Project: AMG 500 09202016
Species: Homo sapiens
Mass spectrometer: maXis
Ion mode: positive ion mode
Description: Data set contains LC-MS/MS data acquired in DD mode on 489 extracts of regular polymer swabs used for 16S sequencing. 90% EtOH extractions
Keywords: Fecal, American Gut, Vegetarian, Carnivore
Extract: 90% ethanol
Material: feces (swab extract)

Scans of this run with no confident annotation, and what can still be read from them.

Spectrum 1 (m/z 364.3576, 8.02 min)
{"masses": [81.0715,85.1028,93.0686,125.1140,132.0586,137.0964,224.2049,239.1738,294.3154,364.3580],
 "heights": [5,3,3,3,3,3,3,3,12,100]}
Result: Tentative composition C24H46NO+.

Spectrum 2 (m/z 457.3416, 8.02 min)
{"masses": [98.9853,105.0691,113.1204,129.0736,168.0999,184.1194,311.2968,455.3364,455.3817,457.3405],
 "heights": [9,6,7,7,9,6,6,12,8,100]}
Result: Tentative composition C24H51NaO4P+. Another ion of the same compound would help confirm this.

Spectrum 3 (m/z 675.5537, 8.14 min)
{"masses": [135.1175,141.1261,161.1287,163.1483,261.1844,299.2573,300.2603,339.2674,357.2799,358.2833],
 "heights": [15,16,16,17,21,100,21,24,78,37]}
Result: C42H75O6+; most likely C42H74O6 as [M+H]+. No structure assigned. A better scan would help confirm this. (p = 0.77).
Assigned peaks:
  135.1175 C10H15+
  163.1483 C12H19+
  261.1844 C17H25O2+
  299.2573 C18H35O3+
  339.2674 C24H35O+
  357.2799 C24H37O2+
Candidates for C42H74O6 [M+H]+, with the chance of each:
  CCCCCCC(O)CCCCCCCCCCC(=O)OC1CCC2(C)C(CCC3C2CC(O)C2(C)C(C(C)CCC(=O)O)CCC32)C1 (in silico) (0.06)
  CCCCCCC(O)CCCCCCCCCCC(=O)OC1CCC2(C)C(C1)CC(O)C1C2CCC2(C)C(C(C)CCC(=O)O)CCC12 (in silico) (0.04)
  not listed (0.90)

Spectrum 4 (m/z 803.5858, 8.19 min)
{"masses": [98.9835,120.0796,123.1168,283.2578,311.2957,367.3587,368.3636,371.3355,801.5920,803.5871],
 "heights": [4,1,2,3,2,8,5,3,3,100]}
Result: Fragments with one fitting formula: 123.1168 C9H15+.

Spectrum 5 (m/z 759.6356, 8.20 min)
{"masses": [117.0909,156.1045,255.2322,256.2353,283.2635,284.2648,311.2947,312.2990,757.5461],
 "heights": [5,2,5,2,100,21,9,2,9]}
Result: Tentative formulas, best first: C44H87O9+ (score 0.67, explains 49%). The first would be C44H86O9 as [M+H]+. If C44H87O9+: fragments: 311.2947 C20H39O2+, 283.2635 C18H35O2+, 255.2322 C16H31O2+, 117.0909 C6H13O2+.

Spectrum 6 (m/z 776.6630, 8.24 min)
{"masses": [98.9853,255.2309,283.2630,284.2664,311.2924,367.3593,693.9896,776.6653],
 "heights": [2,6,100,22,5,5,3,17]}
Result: Tentative composition C44H90NO9+. (p = 0.66).
Assigned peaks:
  255.2309 C16H31O2+
  283.2630 C18H35O2+
  776.6653 C44H90NO9+ (precursor)
Candidates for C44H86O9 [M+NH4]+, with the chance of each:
  CCCCCCCCCCCCCCCC(=O)OCCOCCOCCOCCOCCOCCOC(=O)CCCCCCCCCCCCCCC (0.30)
  not listed (0.70)

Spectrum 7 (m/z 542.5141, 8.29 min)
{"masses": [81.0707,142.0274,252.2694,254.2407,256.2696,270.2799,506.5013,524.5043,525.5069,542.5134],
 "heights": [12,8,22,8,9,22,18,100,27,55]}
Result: A weak lead: Cer 33:0;O3, C33H67NO4, [M+H]+. A better scan would help confirm this. (p = 0.69).
Assigned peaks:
  81.0707 C6H9+
  252.2694 C17H34N+
  270.2799 C17H36NO+
  524.5043 C33H66NO3+ loss of H2O
  542.5134 C33H68NO4+ (precursor)

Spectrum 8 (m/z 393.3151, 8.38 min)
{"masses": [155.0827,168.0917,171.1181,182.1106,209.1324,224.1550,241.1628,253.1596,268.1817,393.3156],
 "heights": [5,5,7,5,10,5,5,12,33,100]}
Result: Tentative composition C28H41O+. (p = 0.58).
Assigned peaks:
  209.1324 C16H17+ loss of C12H24O
  224.1550 C17H20+•
  253.1596 C18H21O+ loss of C10H20
  268.1817 C19H24O+•
  393.3156 C28H41O+ (precursor)
Candidates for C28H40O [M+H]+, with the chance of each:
  5-butyl-2-[4-(4-heptylphenyl)phenyl]oxane, CCCCCCCc1ccc(-c2ccc(C3CCC(CCCC)CO3)cc2)cc1 (0.07)
  2-[4-(4-butylphenyl)phenyl]-5-heptyloxane, CCCCCCCC1CCC(c2ccc(-c3ccc(CCCC)cc3)cc2)OC1 (0.03)
  not listed (0.90)

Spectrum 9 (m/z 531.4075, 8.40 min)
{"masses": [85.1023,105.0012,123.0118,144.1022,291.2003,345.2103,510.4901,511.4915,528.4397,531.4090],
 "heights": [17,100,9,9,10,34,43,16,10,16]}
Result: [M+H]+ of C30H58O5S; a weak lead is CCCCCCCCCCCCOC(=O)CCSCCC(=O)OCCCCCCC(O)CCCCC or something close to it. A better scan would help confirm this. (p = 0.69).
Assigned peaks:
  105.0012 C3H5O2S+
  123.0118 C3H7O3S+
  345.2103 C18H33O4S+ loss of C12H26O
  531.4090 C30H59O5S+ (precursor)
Candidates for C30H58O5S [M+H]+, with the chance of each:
  Didodecyl 3,3'-sulphinylbispropionate, CCCCCCCCCCCCOC(=O)CC[S+]([O-])CCC(=O)OCCCCCCCCCCCC (0.19)
  CCCCCCCCCCCCOC(=O)CCSCCC(=O)OCCCCCCC(O)CCCCC (0.04)
  not listed (0.77)

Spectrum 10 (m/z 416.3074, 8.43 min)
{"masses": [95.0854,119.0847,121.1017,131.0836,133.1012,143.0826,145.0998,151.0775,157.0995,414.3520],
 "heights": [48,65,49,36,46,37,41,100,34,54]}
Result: Fragments with one fitting formula: 133.1012 C10H13+, 121.1017 C9H13+, 95.0854 C7H11+.

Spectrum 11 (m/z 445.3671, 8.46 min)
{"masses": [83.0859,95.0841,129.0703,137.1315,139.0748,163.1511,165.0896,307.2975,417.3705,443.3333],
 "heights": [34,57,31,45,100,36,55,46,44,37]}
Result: Fragments with one fitting formula: 129.0703 C10H9+, 83.0859 C6H11+.

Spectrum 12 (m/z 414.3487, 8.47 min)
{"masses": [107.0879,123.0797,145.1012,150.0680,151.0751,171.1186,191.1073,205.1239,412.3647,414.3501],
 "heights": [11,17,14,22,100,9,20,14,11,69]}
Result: Fragments with one fitting formula: 145.1012 C11H13+.

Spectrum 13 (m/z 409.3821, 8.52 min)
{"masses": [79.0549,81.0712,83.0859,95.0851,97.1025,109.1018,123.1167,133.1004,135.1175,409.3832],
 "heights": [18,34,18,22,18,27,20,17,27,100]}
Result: Tentative composition C30H49+.

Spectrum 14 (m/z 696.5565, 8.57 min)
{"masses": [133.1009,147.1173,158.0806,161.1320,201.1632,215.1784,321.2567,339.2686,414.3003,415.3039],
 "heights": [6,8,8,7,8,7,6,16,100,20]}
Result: Tentative composition C44H74NO5+. (p = 0.81).
Assigned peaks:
  133.1009 C10H13+
  147.1173 C11H15+
  158.0806 C7H12NO3+
  161.1320 C12H17+
  201.1632 C15H21+
  215.1784 C16H23+
  321.2567 C24H33+
  339.2686 C24H35O+
  414.3003 C26H40NO3+

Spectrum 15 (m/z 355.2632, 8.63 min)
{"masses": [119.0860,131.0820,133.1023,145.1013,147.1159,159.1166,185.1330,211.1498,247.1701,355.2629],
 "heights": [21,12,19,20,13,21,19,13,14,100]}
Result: The ion is C24H35O2+. Possibly formed in the source.
